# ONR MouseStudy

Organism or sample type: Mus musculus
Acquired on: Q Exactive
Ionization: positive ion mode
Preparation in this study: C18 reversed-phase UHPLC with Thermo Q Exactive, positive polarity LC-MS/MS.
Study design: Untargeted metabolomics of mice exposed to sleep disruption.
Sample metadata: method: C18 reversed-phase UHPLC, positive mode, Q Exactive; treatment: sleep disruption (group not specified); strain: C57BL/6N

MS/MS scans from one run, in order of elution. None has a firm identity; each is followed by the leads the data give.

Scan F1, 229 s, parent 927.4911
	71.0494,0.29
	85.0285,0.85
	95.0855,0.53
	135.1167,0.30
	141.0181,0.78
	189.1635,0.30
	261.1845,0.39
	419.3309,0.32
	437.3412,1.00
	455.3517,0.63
By mass alone: 135.1167 C10H15+, 95.0855 C7H11+, 85.0285 C4H5O2+, 71.0494 C4H7O+.

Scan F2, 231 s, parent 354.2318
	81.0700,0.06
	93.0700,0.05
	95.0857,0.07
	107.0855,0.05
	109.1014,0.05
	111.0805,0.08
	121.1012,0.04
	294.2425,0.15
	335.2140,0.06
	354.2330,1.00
By mass alone: 121.1012 C9H13+, 109.1014 C8H13+, 107.0855 C8H11+, 95.0857 C7H11+, 93.0700 C7H9+, 81.0700 C6H9+.

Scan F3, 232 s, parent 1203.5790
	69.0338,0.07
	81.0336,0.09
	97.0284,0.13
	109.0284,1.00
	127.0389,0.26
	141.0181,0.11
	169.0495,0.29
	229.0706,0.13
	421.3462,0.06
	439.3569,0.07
Tentatively Soyasaponin Ae, CC(=O)OC1COC(OC2C(O)COC(OC3C(O)C(C)(C)CC4C5=CCC6C7(C)CCC(OC8OC(C(=O)O)C(O)C(O)C8OC8OC(CO)C(O)C(O)C8O)C(C)(CO)C7CCC6(C)C5(C)CCC43C)C2O)C(OC(C)=O)C1OC(C)=O or a related isomer (C58H90O26, [M+H]+). Estimated probability 0.52.
Structure candidates for C58H90O26 [M+H]+, most likely first: Soyasaponin Ae, CC(=O)OC1COC(OC2C(O)COC(OC3C(O)C(C)(C)CC4C5=CCC6C7(C)CCC(OC8OC(C(=O)O)C(O)C(O)C8OC8OC(CO)C(O)C(O)C8O)C(C)(CO)C7CCC6(C)C5(C)CCC43C)C2O)C(OC(C)=O)C1OC(C)=O: 0.26 | CC(=O)OCC1OC(OC2C(O)COC(OC3C(O)C(C)(C)CC4C5=CCC6C7(C)CCC(OC8OC(C(=O)O)C(O)C(O)C8OC8OCC(O)C(O)C8O)C(C)(CO)C7CCC6(C)C5(C)CCC43C)C2O)C(O)C(OC(C)=O)C1OC(C)=O (in silico): 0.05 | CC(=O)OCC1OC(OC2C(O)COC(OC3C(O)C(C)(C)CC4C5=CCC6C7(C)CCC(OC8OC(C(=O)O)C(O)C(O)C8OC8OCC(O)C(O)C8O)C(C)(CO)C7CCC6(C)C5(C)CCC43C)C2O)C(OC(C)=O)C(OC(C)=O)C1O (in silico): 0.03 | none of these: 0.66
Assigned peaks: 69.0338 = C4H5O+ | 81.0336 = C5H5O+ | 97.0284 = C5H5O2+ | 109.0284 = C6H5O2+ | 127.0389 = C6H7O3+ | 141.0181 = C6H5O4+ | 169.0495 = C8H9O4+ | 229.0706 = C10H13O6+ | 421.3462 = C30H45O+ | 439.3569 = C30H47O2+

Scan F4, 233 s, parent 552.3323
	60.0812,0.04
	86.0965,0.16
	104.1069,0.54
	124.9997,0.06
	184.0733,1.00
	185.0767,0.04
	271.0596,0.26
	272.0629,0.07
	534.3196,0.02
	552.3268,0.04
Tentatively the lipid LPC 18:2;O2 (C26H50NO9P, [M+H]+). Estimated probability 0.90.
Assigned peaks: 60.0812 = C3H10N+ | 86.0965 = C5H12N+ | 104.1069 = C5H14NO+ | 124.9997 = C2H6O4P+ | 184.0733 = C5H15NO4P+ | 552.3268 = C26H51NO9P+ (precursor)

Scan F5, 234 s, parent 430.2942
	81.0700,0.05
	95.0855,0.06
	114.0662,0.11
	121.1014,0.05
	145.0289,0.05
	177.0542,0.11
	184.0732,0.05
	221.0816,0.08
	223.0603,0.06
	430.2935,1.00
By mass alone: 121.1014 C9H13+, 95.0855 C7H11+, 81.0700 C6H9+.

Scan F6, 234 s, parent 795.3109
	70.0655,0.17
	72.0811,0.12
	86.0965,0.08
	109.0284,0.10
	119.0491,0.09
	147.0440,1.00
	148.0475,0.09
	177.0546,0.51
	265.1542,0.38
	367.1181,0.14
Tentative composition C44H47N2O12+. Estimated probability 0.70.
Assigned peaks: 70.0655 = C4H8N+ | 72.0811 = C4H10N+ | 86.0965 = C5H12N+ | 109.0284 = C6H5O2+ | 119.0491 = C8H7O+ | 147.0440 = C9H7O2+ | 177.0546 = C10H9O3+ | 265.1542 = C14H21N2O3+ | 367.1181 = C21H19O6+

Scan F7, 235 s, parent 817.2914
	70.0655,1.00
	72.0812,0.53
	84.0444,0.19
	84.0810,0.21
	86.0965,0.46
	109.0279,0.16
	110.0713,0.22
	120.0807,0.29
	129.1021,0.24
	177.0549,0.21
Tentative composition C44H46N2NaO12+. Another ion of the same compound would help confirm this. Estimated probability 0.67.
Assigned peaks: 70.0655 = C4H8N+ | 72.0812 = C4H10N+ | 84.0444 = C4H6NO+ | 84.0810 = C5H10N+ | 86.0965 = C5H12N+ | 109.0279 = C6H5O2+ | 120.0807 = C8H10N+ | 129.1021 = C6H13N2O+ | 177.0549 = C10H9O3+

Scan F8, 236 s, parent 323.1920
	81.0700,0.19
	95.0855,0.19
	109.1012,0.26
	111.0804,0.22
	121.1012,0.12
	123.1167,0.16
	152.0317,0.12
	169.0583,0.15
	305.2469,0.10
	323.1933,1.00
[M+Na]+ of C15H28N2O4; best candidate, uncertain: Gln-C10:0, CCCCCCCCCC(=O)NC(CCC(N)=O)C(=O)O. Another ion of the same compound would help confirm this. Estimated probability 0.52.
Assigned peaks: 81.0700 = C6H9+ | 95.0855 = C7H11+ | 109.1012 = C8H13+ | 111.0804 = C7H11O+ | 121.1012 = C9H13+ | 123.1167 = C9H15+ | 152.0317 = C5H7NNaO3+ | 169.0583 = C5H10N2NaO3+ | 323.1933 = C15H28N2NaO4+ (precursor)

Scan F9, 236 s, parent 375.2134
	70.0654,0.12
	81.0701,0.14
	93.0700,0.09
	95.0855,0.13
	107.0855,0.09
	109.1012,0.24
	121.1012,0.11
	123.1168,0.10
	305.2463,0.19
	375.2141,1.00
By mass alone: 123.1168 C9H15+, 121.1012 C9H13+, 109.1012 C8H13+, 107.0855 C8H11+, 95.0855 C7H11+, 93.0700 C7H9+, 81.0701 C6H9+, 70.0654 C4H8N+. Possible markers: 70.0654 (proline immonium).

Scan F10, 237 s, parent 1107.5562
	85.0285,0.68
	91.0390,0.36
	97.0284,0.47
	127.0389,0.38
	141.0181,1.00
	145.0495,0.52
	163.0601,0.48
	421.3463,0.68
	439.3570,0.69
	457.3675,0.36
Tentatively CC1(C)CC2C3=CCC4C5(C)CCC(OC6OC(C(=O)O)C(O)C(O)C6OC6OC(CO)C(O)C(O)C6OC6OC(CO)C(O)C(O)C6O)C(C)(CO)C5CCC4(C)C3(C)CCC2(C)C(OC2OCC(O)C(O)C2O)C1O or a related isomer (C53H86O24, [M+H]+). Class: Prenol lipids. Estimated probability 0.53.
Structure candidates for C53H86O24 [M+H]+, most likely first: Soyasaponin A2, CC1(C)CC2C3=CCC4C5(C)CCC(OC6OC(C(=O)O)C(O)C(O)C6OC6OC(CO)C(O)C(O)C6O)C(C)(CO)C5CCC4(C)C3(C)CCC2(C)C(OC2OCC(O)C(OC3OC(CO)C(O)C(O)C3O)C2O)C1O: 0.30 | CC1(C)CC2C3=CCC4C5(C)CCC(OC6OC(C(=O)O)C(O)C(O)C6OC6OC(CO)C(O)C(O)C6O)C(C)(CO)C5CCC4(C)C3(C)CCC2(C)C(OC2OCC(O)C(O)C2OC2OC(CO)C(O)C(O)C2O)C1O: 0.12 | CC1(C)CC2C3=CCC4C5(C)CCC(OC6OC(C(=O)O)C(O)C(O)C6OC6OC(CO)C(O)C(O)C6OC6OC(CO)C(O)C(O)C6O)C(C)(CO)C5CCC4(C)C3(C)CCC2(C)C(OC2OCC(O)C(O)C2O)C1O: 0.06 | CC1(C)CC(O)C2(CO)C(O)CC3(C)C(=CCC4C5(C)CCC(OC6OC(C(=O)O)C(O)C(OC7OCC(O)C(O)C7OC7OC(CO)C(O)C(O)C7O)C6OC6OC(CO)C(O)C(O)C6O)C(C)(C)C5CCC43C)C2C1: 0.06 | none of these: 0.46
Assigned peaks: 85.0285 = C4H5O2+ | 91.0390 = C3H7O3+ | 97.0284 = C5H5O2+ | 127.0389 = C6H7O3+ | 141.0181 = C6H5O4+ | 145.0495 = C6H9O4+ | 163.0601 = C6H11O5+ | 421.3463 = C30H45O+ | 439.3570 = C30H47O2+ | 457.3675 = C30H49O3+

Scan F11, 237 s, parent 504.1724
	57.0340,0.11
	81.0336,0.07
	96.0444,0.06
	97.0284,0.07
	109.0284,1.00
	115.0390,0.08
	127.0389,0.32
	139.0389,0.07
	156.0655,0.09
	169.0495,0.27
Tentative composition C21H30NO13+. Class: Carboxylic acids and derivatives. Estimated probability 0.72.
Assigned peaks: 57.0340 = C3H5O+ | 81.0336 = C5H5O+ | 96.0444 = C5H6NO+ | 97.0284 = C5H5O2+ | 109.0284 = C6H5O2+ | 115.0390 = C5H7O3+ | 127.0389 = C6H7O3+ | 139.0389 = C7H7O3+ | 156.0655 = C7H10NO3+ | 169.0495 = C8H9O4+

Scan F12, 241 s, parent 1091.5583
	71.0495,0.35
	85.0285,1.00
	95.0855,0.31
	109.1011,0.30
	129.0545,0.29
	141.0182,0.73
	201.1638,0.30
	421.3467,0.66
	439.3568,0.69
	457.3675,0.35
By mass alone: 109.1011 C8H13+, 95.0855 C7H11+, 85.0285 C4H5O2+, 71.0495 C4H7O+.

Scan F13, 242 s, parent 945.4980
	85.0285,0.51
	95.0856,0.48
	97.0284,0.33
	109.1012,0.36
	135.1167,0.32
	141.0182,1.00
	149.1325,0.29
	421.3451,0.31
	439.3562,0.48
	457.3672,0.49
By mass alone: 149.1325 C11H17+, 135.1167 C10H15+, 109.1012 C8H13+, 95.0856 C7H11+, 85.0285 C4H5O2+.

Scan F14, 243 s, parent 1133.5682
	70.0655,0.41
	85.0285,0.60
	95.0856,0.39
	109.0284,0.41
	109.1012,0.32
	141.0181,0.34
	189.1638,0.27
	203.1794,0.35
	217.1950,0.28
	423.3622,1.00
By mass alone: 109.1012 C8H13+, 95.0856 C7H11+, 85.0285 C4H5O2+, 70.0655 C4H8N+. Possible markers: 70.0655 (proline immonium).

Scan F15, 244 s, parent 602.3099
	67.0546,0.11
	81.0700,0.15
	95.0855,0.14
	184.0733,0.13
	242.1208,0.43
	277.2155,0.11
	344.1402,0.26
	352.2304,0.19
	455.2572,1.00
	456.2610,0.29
Tentative composition C28H48N3O9S+. This spectrum alone may not be enough to confirm it. Estimated probability 0.51.
Assigned peaks: 67.0546 = C5H7+ | 81.0700 = C6H9+ | 95.0855 = C7H11+ | 184.0733 = C9H12O4+• | 242.1208 = C12H20NO2S+ | 277.2155 = C18H29O2+ | 344.1402 = C15H24N2O5S+• | 352.2304 = C20H34NO2S+ | 455.2572 = C23H39N2O5S+

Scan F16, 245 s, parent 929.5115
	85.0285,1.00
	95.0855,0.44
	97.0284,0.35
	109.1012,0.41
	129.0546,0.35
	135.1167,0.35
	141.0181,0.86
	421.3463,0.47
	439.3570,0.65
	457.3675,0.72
By mass alone: 135.1167 C10H15+, 109.1012 C8H13+, 95.0855 C7H11+, 85.0285 C4H5O2+.

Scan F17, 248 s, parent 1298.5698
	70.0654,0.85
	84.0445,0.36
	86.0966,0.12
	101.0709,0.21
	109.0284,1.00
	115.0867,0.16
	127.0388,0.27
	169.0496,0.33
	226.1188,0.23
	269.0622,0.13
By mass alone: 115.0867 C5H11N2O+, 101.0709 C4H9N2O+, 86.0966 C5H12N+, 84.0445 C4H6NO+, 70.0654 C4H8N+. Possible markers: 84.0445 (glutamate or glutamine fragment), 70.0654 (proline immonium).

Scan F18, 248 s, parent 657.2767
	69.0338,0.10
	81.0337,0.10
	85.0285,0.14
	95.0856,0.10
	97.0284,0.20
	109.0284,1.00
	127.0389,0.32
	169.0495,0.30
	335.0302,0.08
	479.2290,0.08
By mass alone: 95.0856 C7H11+, 85.0285 C4H5O2+, 69.0338 C4H5O+.

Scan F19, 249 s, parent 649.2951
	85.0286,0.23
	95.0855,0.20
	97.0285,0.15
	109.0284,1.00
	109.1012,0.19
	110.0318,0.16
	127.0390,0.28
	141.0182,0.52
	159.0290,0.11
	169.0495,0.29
By mass alone: 109.1012 C8H13+, 95.0855 C7H11+, 85.0286 C4H5O2+.

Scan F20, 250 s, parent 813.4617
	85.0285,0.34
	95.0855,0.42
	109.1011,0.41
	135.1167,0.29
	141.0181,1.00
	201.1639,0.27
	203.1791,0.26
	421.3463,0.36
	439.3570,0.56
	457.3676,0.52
By mass alone: 135.1167 C10H15+, 109.1011 C8H13+, 95.0855 C7H11+, 85.0285 C4H5O2+.

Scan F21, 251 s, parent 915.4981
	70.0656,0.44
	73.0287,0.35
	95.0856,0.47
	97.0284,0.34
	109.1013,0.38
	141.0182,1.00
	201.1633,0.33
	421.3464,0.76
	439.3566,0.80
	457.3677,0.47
By mass alone: 109.1013 C8H13+, 95.0856 C7H11+, 73.0287 C3H5O2+, 70.0656 C4H8N+. Possible markers: 70.0656 (proline immonium).

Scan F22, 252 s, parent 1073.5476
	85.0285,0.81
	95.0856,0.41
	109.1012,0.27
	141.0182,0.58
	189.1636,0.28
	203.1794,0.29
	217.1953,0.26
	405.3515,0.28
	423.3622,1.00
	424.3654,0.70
By mass alone: 109.1012 C8H13+, 95.0856 C7H11+, 85.0285 C4H5O2+.

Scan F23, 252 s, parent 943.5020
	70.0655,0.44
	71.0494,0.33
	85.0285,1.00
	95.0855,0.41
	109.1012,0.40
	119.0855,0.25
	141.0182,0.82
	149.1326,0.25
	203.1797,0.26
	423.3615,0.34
By mass alone: 149.1326 C11H17+, 119.0855 C9H11+, 109.1012 C8H13+, 95.0855 C7H11+, 85.0285 C4H5O2+, 71.0494 C4H7O+, 70.0655 C4H8N+. Possible markers: 70.0655 (proline immonium).

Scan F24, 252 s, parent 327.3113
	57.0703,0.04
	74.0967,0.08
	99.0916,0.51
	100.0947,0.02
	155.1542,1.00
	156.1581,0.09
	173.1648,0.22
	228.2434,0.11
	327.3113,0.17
Formula candidates: C18H39N4O+ (80% of fragment height). The first would be C18H38N4O as [M+H]+. If C18H39N4O+: main product ions: 228.2434 C13H30N3+, 173.1648 C9H21N2O+, 155.1542 C9H19N2+, 99.0916 C5H11N2+, 74.0967 C4H12N+, 57.0703 C4H9+.

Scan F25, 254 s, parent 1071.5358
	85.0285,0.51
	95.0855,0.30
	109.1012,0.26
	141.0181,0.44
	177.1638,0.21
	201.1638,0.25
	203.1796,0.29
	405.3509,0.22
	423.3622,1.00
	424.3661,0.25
By mass alone: 109.1012 C8H13+, 95.0855 C7H11+, 85.0285 C4H5O2+.

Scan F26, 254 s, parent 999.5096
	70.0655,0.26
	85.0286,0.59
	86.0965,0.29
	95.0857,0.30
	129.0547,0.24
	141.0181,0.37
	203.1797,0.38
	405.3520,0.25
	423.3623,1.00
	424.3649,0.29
By mass alone: 95.0857 C7H11+, 86.0965 C5H12N+, 85.0286 C4H5O2+, 70.0655 C4H8N+. Possible markers: 86.0965 (leucine or isoleucine immonium), 70.0655 (proline immonium).

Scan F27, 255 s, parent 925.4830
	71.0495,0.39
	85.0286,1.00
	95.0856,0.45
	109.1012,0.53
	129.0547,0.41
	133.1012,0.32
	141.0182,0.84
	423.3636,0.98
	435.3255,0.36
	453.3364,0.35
By mass alone: 133.1012 C10H13+, 109.1012 C8H13+, 95.0856 C7H11+, 85.0286 C4H5O2+, 71.0495 C4H7O+.

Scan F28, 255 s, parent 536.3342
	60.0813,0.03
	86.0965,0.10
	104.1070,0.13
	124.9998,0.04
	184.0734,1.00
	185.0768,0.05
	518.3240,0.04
Tentatively the lipid LPC 18:2;O (C26H50NO8P, [M+H]+). Estimated probability 0.94.
Assigned peaks: 86.0965 = C5H12N+ | 104.1070 = C5H14NO+ | 124.9998 = C2H6O4P+ | 184.0734 = C5H15NO4P+

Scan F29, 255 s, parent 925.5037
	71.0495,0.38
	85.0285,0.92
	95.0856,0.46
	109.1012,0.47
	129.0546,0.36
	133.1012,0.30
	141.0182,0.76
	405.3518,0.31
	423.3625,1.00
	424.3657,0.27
By mass alone: 133.1012 C10H13+, 109.1012 C8H13+, 95.0856 C7H11+, 85.0285 C4H5O2+, 71.0495 C4H7O+.

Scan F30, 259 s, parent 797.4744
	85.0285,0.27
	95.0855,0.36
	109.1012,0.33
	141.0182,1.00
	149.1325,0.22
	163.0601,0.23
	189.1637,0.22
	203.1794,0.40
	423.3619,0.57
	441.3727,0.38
Tentatively Soyasaponin III, CC1(C)CC(O)C2(C)CCC3(C)C(=CCC4C5(C)CCC(OC6OC(C(=O)O)C(O)C(O)C6OC6OC(CO)C(O)C(O)C6O)C(C)(CO)C5CCC43C)C2C1 or a related isomer (C42H68O14, [M+H]+). Estimated probability 0.52.
Structure candidates for C42H68O14 [M+H]+, most likely first: Soyasaponin III, CC1(C)CC(O)C2(C)CCC3(C)C(=CCC4C5(C)CCC(OC6OC(C(=O)O)C(O)C(O)C6OC6OC(CO)C(O)C(O)C6O)C(C)(CO)C5CCC43C)C2C1: 0.29 | none of these: 0.71
Assigned peaks: 85.0285 = C4H5O2+ | 95.0855 = C7H11+ | 109.1012 = C8H13+ | 141.0182 = C6H5O4+ | 149.1325 = C11H17+ | 163.0601 = C6H11O5+ | 189.1637 = C14H21+ | 203.1794 = C15H23+ | 423.3619 = C30H47O+ | 441.3727 = C30H49O2+

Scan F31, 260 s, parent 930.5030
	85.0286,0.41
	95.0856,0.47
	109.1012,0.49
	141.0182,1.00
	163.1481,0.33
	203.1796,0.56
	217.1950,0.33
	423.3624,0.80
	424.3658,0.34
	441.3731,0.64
Tentative composition C46H76NO18+. Estimated probability 0.56.
Structure candidates for C46H72O18 [M+NH4]+, most likely first: CC1(C)CCC2(C(=O)O)C(O)CC3(C)C(=CCC4C5(C)CCC(OC6OCC(O)C(OC7OCC(O)C(O)C7O)C6OC6OC(CO)C(O)C(O)C6O)C(C)(C=O)C5CCC43C)C2C1: 0.10 | CC1(C)CCC2(C(=O)O)CCC3(C)C(=CCC4C5(C)CCC(OC6OC(C(=O)O)C(OC7OC(O)C(O)C7(O)CO)C(O)C6OC6OCC(O)C(O)C6O)C(C)(C)C5CCC43C)C2C1: 0.05 | none of these: 0.85
Assigned peaks: 85.0286 = C4H5O2+ | 95.0856 = C7H11+ | 109.1012 = C8H13+ | 141.0182 = C6H5O4+ | 163.1481 = C12H19+ | 203.1796 = C15H23+ | 217.1950 = C16H25+ | 423.3624 = C30H47O+ | 441.3731 = C30H49O2+

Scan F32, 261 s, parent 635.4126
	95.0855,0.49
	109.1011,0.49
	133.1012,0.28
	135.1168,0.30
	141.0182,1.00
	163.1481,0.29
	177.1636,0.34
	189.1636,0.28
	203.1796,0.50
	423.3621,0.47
By mass alone: 163.1481 C12H19+, 135.1168 C10H15+, 133.1012 C10H13+, 109.1011 C8H13+, 95.0855 C7H11+.

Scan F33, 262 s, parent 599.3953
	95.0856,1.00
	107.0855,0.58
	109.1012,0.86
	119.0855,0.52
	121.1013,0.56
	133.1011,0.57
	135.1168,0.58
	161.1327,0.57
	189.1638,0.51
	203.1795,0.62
Tentatively soyasapogenol B 3-O-beta-glucuronide, CC1(C)CC(O)C2(C)CCC3(C)C(=CCC4C5(C)CCC(OC6OC(C(=O)O)C(O)C(O)C6O)C(C)(CO)C5CCC43C)C2C1 or a related isomer (C36H58O9, [M+H-2H2O]+). Estimated probability 0.50.
Structure candidates for C36H58O9 [M+H-2H2O]+, most likely first: soyasapogenol B 3-O-beta-glucuronide, CC1(C)CC(O)C2(C)CCC3(C)C(=CCC4C5(C)CCC(OC6OC(C(=O)O)C(O)C(O)C6O)C(C)(CO)C5CCC43C)C2C1: 0.24 | none of these: 0.76
Assigned peaks: 95.0856 = C7H11+ | 107.0855 = C8H11+ | 109.1012 = C8H13+ | 119.0855 = C9H11+ | 121.1013 = C9H13+ | 133.1011 = C10H13+ | 135.1168 = C10H15+ | 161.1327 = C12H17+ | 189.1638 = C14H21+ | 203.1795 = C15H23+

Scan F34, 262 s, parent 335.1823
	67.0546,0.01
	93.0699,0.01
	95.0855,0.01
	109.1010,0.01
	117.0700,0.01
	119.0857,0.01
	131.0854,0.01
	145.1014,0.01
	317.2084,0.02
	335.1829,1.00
Ion C17H28NaO5+, likely [M+Na]+ of C17H28O5; structure open. Estimated probability 0.77.
Assigned peaks: 67.0546 = C5H7+ | 93.0699 = C7H9+ | 95.0855 = C7H11+ | 109.1010 = C8H13+ | 117.0700 = C9H9+ | 119.0857 = C9H11+ | 131.0854 = C10H11+ | 145.1014 = C11H13+ | 335.1829 = C17H28NaO5+ (precursor)
